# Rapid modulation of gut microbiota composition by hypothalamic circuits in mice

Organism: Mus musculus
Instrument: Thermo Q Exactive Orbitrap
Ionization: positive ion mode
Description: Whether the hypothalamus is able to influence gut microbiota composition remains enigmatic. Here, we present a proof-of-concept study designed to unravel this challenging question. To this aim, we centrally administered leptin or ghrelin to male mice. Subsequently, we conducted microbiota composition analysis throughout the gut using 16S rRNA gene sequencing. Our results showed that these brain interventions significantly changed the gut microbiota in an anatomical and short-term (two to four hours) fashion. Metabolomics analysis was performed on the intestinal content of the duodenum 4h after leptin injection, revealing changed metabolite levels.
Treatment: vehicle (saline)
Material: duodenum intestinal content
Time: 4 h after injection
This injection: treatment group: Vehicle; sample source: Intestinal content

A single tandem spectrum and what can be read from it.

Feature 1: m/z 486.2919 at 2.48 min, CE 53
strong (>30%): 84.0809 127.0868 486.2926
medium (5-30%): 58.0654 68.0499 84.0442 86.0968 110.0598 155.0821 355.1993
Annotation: Ion C22H40N5O7+, likely [M+H]+ of C22H39N5O7; structure open. This spectrum alone may not be enough to confirm it. (p = 0.70).
Annotated peaks: 58.0654 C3H8N+; 68.0499 C4H6N+; 84.0442 C4H6NO+; 84.0809 C5H10N+; 86.0968 C5H12N+; 110.0598 C6H8NO+; 127.0868 C6H11N2O+; 155.0821 C7H11N2O2+; 355.1993 C18H29NO6+•; 486.2926 C22H40N5O7+ (precursor)
